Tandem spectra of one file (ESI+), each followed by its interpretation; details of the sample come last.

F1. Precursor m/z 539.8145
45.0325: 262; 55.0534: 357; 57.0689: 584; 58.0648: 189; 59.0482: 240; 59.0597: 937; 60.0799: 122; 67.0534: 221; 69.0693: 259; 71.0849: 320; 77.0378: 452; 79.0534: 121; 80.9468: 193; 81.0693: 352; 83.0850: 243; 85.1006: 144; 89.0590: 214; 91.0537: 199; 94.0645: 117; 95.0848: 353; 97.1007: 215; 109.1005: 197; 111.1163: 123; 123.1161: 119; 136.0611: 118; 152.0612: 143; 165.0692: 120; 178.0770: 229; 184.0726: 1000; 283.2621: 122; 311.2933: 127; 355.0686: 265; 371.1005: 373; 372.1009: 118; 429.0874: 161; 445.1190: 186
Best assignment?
Fragments with one fitting formula: 58.0648 C3H8N+. Elutes at 18.4 min.

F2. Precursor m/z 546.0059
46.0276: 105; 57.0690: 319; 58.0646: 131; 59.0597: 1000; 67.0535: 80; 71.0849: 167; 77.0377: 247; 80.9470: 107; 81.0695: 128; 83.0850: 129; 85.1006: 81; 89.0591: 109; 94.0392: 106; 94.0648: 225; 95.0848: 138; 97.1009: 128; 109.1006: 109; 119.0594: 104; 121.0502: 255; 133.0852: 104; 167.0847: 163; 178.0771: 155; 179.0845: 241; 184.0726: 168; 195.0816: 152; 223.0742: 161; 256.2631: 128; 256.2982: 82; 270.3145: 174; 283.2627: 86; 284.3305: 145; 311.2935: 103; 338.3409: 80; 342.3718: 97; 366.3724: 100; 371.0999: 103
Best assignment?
Fragments with one fitting formula: 97.1009 C7H13+, 94.0648 C6H8N+. Elutes at 18.4 min.

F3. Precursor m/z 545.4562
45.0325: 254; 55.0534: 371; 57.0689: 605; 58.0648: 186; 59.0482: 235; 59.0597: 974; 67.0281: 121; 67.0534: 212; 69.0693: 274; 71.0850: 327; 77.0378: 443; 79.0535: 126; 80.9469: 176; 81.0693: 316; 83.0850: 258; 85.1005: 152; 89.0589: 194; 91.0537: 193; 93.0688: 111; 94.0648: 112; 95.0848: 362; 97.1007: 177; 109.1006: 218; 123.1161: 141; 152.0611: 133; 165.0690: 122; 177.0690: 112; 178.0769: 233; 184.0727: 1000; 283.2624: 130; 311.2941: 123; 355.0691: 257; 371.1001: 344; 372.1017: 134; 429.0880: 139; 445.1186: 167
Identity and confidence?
Fragments with one fitting formula: 94.0648 C6H8N+, 58.0648 C3H8N+. Elutes at 18.4 min.

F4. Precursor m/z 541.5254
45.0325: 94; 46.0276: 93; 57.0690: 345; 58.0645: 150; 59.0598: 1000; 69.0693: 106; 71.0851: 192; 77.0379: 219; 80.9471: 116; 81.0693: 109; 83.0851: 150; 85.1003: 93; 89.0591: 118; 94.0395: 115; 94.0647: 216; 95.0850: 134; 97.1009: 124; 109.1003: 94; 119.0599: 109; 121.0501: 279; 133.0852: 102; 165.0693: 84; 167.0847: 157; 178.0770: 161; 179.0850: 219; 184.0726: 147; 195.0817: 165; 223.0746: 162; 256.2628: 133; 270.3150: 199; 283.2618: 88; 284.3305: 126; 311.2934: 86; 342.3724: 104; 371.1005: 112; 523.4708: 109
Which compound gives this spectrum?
Fragments with one fitting formula: 97.1009 C7H13+. Elutes at 18.4 min.

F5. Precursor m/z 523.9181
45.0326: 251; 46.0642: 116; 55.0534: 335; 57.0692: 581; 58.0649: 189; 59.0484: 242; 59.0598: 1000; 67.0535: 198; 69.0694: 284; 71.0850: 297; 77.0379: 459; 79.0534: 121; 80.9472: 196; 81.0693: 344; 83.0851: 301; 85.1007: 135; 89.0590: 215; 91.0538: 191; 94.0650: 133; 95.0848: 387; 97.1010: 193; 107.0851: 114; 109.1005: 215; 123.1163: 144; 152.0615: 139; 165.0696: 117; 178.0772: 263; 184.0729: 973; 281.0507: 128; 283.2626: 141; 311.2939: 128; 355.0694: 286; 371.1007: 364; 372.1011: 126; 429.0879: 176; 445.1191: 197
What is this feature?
Fragments with one fitting formula: 97.1010 C7H13+, 94.0650 C6H8N+, 58.0649 C3H8N+. Elutes at 18.4 min.

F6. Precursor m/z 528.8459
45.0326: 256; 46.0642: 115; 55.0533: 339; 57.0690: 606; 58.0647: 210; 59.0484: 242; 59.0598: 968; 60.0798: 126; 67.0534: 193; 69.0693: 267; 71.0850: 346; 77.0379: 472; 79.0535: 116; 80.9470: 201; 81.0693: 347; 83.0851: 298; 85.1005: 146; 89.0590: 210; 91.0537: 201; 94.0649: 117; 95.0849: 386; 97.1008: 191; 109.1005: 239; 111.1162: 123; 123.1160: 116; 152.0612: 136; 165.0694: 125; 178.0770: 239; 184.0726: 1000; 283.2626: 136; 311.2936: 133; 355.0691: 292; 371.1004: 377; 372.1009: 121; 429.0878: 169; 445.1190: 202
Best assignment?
Fragments with one fitting formula: 97.1008 C7H13+, 94.0649 C6H8N+. Elutes at 18.5 min.

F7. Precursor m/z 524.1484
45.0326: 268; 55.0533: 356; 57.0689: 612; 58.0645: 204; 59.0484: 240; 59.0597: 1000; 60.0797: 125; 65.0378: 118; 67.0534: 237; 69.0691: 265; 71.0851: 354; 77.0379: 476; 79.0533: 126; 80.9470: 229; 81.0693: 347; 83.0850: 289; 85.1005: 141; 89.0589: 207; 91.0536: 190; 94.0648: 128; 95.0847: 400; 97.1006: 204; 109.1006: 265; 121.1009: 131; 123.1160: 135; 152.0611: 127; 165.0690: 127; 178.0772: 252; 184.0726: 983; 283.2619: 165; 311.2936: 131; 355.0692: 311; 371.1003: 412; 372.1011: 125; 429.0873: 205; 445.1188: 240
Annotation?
Fragments with one fitting formula: 121.1009 C9H13+, 94.0648 C6H8N+. Elutes at 18.5 min.

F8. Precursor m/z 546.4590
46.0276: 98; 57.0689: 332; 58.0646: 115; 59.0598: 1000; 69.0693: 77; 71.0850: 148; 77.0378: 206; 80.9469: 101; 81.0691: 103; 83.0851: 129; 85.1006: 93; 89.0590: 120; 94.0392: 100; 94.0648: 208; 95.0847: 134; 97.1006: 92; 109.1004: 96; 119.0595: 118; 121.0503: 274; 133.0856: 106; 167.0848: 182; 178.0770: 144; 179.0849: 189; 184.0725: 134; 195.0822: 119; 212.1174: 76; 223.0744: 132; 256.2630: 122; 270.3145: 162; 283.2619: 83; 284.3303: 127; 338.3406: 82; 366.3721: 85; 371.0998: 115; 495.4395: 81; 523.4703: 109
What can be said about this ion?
Fragments with one fitting formula: 94.0648 C6H8N+. Elutes at 18.5 min.

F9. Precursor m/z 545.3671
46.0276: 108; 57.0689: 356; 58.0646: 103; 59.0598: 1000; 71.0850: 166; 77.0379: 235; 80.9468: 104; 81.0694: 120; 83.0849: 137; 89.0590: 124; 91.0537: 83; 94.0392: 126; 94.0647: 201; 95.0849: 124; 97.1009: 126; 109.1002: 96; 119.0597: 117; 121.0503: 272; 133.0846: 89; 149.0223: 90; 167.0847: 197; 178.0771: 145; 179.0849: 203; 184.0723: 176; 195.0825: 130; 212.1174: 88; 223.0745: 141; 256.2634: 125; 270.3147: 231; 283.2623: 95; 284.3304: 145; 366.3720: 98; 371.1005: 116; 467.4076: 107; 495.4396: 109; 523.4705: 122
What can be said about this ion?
Fragments with one fitting formula: 97.1009 C7H13+, 94.0647 C6H8N+. Elutes at 18.5 min.

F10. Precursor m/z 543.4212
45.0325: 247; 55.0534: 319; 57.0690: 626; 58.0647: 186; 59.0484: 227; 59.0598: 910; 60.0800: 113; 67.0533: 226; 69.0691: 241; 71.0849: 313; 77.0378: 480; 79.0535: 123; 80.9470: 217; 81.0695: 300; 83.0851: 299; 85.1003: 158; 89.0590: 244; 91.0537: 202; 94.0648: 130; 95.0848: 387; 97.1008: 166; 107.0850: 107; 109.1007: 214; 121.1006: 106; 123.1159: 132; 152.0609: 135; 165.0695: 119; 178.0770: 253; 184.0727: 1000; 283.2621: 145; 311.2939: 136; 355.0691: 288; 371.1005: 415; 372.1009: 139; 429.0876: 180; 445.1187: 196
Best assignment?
Fragments with one fitting formula: 97.1008 C7H13+, 94.0648 C6H8N+, 81.0695 C6H9+. Elutes at 18.5 min.

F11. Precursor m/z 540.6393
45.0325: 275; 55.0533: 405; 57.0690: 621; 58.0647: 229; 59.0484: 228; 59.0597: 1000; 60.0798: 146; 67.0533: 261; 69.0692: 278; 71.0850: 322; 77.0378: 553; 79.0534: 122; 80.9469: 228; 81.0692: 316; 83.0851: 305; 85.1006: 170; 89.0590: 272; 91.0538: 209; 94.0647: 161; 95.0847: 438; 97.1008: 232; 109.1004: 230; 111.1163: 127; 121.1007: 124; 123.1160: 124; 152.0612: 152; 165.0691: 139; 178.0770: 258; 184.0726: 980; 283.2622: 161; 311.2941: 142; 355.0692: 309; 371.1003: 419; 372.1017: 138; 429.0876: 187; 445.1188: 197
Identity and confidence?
Fragments with one fitting formula: 97.1008 C7H13+, 58.0647 C3H8N+. Elutes at 18.6 min.

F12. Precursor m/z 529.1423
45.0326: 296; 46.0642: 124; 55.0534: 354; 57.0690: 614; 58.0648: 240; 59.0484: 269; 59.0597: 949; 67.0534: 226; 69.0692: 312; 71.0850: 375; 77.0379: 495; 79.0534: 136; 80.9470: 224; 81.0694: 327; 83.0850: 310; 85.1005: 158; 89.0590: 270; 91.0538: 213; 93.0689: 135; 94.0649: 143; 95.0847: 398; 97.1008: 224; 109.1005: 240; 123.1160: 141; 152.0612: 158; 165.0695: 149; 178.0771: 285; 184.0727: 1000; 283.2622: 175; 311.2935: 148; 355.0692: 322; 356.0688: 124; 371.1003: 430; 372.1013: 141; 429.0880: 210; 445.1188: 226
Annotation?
Fragments with one fitting formula: 97.1008 C7H13+, 94.0649 C6H8N+, 58.0648 C3H8N+. Elutes at 18.6 min.

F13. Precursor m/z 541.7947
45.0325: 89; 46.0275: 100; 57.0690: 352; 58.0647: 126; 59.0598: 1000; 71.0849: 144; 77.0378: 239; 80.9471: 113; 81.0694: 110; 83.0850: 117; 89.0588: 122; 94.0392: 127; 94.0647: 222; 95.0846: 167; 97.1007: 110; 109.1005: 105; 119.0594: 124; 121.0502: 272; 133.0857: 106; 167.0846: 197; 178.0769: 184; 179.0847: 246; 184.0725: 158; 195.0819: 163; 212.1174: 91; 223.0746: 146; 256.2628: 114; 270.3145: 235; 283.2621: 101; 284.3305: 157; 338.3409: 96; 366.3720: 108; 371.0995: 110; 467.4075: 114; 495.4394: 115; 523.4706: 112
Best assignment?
Fragments with one fitting formula: 58.0647 C3H8N+. Elutes at 18.6 min.

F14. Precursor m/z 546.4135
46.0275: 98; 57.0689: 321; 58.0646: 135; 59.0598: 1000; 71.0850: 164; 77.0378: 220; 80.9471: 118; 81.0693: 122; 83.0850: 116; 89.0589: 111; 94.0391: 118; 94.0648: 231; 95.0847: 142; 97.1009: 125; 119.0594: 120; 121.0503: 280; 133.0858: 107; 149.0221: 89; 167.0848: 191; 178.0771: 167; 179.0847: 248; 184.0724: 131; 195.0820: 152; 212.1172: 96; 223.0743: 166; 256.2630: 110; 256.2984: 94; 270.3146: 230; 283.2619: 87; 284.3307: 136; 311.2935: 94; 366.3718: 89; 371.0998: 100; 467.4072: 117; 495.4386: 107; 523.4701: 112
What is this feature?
Fragments with one fitting formula: 97.1009 C7H13+, 94.0648 C6H8N+. Elutes at 18.6 min.

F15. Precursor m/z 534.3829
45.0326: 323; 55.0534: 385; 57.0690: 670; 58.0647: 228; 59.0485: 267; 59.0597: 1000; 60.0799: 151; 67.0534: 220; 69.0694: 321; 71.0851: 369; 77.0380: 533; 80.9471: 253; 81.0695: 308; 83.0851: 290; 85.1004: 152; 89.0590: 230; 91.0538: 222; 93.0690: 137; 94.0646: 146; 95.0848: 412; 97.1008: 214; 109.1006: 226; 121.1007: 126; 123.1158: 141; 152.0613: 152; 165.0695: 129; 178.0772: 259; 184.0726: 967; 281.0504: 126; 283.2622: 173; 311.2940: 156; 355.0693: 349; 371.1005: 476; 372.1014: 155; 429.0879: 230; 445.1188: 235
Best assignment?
No confident match or formula. Elutes at 18.6 min.

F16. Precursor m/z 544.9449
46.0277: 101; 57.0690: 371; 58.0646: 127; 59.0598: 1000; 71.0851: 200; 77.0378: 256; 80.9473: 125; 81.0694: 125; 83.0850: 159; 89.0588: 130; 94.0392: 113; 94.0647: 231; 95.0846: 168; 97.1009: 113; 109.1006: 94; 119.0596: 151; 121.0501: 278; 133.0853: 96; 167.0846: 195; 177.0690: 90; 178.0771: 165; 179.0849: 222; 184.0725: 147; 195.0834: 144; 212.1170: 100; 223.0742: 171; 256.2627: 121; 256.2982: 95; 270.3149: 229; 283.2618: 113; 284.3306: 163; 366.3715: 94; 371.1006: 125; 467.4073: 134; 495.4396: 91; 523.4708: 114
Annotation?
Fragments with one fitting formula: 121.0501 C4H9O4+, 97.1009 C7H13+, 94.0647 C6H8N+. Elutes at 18.6 min.

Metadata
Organism listed for the study: Water
Method: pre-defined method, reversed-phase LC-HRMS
Material: river water passive sampler extract
Repository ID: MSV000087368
